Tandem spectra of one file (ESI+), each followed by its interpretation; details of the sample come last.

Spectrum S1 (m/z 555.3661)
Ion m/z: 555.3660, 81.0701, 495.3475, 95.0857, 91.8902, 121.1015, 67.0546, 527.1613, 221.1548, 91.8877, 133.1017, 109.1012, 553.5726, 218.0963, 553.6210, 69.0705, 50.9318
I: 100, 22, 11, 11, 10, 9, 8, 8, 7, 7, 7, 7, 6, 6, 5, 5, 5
label: C32H52NaO6+ (precursor), C6H9+, C32H47O4+ (loss of H5NaO2), C7H11+, -, C9H13+, C5H7+, -, C14H21O2+, -, C10H13+, C8H13+, -, -, -, C5H9+, -
Result: Ion formula probably C32H52NaO6+. Retention time: 309 s.

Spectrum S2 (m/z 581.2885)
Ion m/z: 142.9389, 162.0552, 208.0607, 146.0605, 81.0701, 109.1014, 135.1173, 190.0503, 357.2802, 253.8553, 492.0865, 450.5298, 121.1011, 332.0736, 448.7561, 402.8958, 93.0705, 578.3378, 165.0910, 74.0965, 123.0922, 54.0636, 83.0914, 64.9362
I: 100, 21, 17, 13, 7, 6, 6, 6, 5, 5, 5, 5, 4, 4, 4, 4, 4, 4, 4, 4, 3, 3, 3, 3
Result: Small ions: 135.1173 C10H15+, 109.1014 C8H13+, 81.0701 C6H9+. Retention time: 316 s.

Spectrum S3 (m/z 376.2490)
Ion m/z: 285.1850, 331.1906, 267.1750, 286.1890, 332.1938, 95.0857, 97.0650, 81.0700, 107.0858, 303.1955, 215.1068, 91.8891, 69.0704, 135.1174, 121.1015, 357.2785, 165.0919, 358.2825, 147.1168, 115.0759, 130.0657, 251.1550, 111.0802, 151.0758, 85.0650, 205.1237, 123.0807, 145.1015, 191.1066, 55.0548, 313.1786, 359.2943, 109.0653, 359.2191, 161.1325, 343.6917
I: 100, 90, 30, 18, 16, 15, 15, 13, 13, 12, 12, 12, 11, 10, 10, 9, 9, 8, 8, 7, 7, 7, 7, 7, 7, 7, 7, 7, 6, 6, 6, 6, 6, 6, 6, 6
label: C19H25O2+ (loss of C3H9NO2), C20H27O4+ (loss of C2H7N), C19H23O+, -, -, C7H11+, C6H9O+, C6H9+, C8H11+, C19H27O3+ (loss of C3H7NO), C14H15O2+, -, C5H9+, C10H15+, C9H13+, -, C10H13O2+, -, C11H15+, C6H11O2+, -, -, C7H11O+, C9H11O2+, C5H9O+, C13H17O2+, C8H11O+, C11H13+, C12H15O2+, C4H7+, -, -, C7H9O+, -, C12H17+, -
Result: C22H34NO4+; most likely C22H30O4 as [M+NH4]+. No structure assigned. Retention time: 306 s.

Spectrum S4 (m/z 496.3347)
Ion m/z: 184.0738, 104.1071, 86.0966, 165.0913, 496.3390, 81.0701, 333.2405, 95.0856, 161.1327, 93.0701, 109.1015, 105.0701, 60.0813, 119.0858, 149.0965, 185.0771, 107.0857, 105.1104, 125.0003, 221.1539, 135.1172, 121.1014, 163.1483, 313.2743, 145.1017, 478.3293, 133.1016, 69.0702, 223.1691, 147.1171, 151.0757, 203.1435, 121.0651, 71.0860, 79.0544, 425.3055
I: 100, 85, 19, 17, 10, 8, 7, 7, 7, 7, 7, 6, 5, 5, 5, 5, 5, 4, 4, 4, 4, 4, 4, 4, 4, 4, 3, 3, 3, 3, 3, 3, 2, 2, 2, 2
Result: Small ions: 161.1327 C12H17+, 119.0858 C9H11+, 109.1015 C8H13+, 105.0701 C8H9+, 104.1071 C5H14NO+, 95.0856 C7H11+, 93.0701 C7H9+, 86.0966 C5H12N+, 81.0701 C6H9+, 60.0813 C3H10N+. Possible markers: 104.1071 (choline). Retention time: 317 s.

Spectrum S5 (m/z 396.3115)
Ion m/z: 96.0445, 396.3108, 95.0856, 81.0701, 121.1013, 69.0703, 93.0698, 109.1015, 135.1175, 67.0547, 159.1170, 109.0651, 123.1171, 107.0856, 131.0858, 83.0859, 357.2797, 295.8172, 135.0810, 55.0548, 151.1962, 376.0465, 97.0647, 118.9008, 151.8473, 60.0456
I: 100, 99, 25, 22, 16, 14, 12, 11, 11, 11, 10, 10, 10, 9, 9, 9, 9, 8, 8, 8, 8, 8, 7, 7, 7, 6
label: C5H6NO+, C23H42NO4+ (precursor), C7H11+, C6H9+, C9H13+, C5H9+, C7H9+, C8H13+, C10H15+, C5H7+, C12H15+, C7H9O+, C9H15+, C8H11+, C10H11+, C6H11+, -, -, C9H11O+, C4H7+, -, -, C6H9O+, -, -, -
Result: Ion formula probably C23H42NO4+. Retention time: 293 s.

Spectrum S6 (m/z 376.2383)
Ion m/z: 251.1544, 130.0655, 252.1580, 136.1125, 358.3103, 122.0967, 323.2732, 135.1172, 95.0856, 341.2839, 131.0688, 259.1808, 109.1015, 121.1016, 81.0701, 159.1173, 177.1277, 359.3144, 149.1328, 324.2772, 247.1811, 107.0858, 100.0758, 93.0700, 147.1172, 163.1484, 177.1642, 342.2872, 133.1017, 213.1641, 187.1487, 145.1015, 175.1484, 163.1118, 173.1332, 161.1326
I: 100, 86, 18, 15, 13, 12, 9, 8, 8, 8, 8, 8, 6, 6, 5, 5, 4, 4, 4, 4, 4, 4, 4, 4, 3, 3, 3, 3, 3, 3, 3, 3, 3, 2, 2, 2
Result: Candidate ion formulas, none certain: C24H30N3O+ (score 0.30, explains 70%). Small ions: 136.1125 C9H14N+, 135.1172 C10H15+, 130.0655 C9H8N+, 122.0967 C8H12N+, 121.1016 C9H13+, 109.1015 C8H13+, 95.0856 C7H11+. Possible markers: 130.0655 (indole methylene). Retention time: 310 s.

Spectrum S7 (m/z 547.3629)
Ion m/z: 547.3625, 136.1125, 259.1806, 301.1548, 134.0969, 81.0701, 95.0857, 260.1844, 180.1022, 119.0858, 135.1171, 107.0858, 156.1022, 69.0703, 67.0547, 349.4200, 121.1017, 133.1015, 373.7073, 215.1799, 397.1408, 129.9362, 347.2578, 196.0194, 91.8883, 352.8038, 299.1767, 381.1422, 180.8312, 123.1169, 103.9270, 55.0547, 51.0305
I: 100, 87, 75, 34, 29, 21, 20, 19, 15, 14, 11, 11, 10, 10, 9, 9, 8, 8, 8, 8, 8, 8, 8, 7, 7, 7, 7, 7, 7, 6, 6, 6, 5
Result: Small ions: 156.1022 C8H14NO2+, 136.1125 C9H14N+, 135.1171 C10H15+, 134.0969 C9H12N+, 133.1015 C10H13+, 123.1169 C9H15+, 121.1017 C9H13+, 119.0858 C9H11+, 107.0858 C8H11+, 95.0857 C7H11+, 81.0701 C6H9+, 69.0703 C5H9+, 67.0547 C5H7+, 55.0547 C4H7+. Retention time: 304 s.

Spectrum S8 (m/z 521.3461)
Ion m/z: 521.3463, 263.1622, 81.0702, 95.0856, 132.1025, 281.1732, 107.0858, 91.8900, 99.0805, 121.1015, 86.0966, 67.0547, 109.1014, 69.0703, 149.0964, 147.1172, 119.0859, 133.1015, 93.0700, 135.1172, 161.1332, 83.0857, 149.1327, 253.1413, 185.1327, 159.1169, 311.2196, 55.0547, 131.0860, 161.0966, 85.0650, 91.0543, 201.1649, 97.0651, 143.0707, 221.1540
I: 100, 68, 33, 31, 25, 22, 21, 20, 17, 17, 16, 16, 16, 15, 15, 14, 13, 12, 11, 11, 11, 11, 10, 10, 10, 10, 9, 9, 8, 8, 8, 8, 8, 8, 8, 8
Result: Small ions: 161.1332 C12H17+, 159.1169 C12H15+, 149.1327 C11H17+, 149.0964 C10H13O+, 147.1172 C11H15+, 143.0707 C7H11O3+, 135.1172 C10H15+, 133.1015 C10H13+, 132.1025 C6H14NO2+, 131.0860 C10H11+, 121.1015 C9H13+, 119.0859 C9H11+, 109.1014 C8H13+, 107.0858 C8H11+, 99.0805 C6H11O+, 97.0651 C6H9O+, 95.0856 C7H11+, 93.0700 C7H9+, 91.0543 C7H7+, 86.0966 C5H12N+, 85.0650 C5H9O+, 83.0857 C6H11+, 81.0702 C6H9+, 69.0703 C5H9+, 67.0547 C5H7+, 55.0547 C4H7+. Retention time: 299 s.

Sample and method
Sample origin: Homo sapiens
Instrument: Q Exactive
Preparation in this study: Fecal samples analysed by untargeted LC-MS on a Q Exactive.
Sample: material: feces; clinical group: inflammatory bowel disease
Title: IBD Stool Samples Metabolomics
Repository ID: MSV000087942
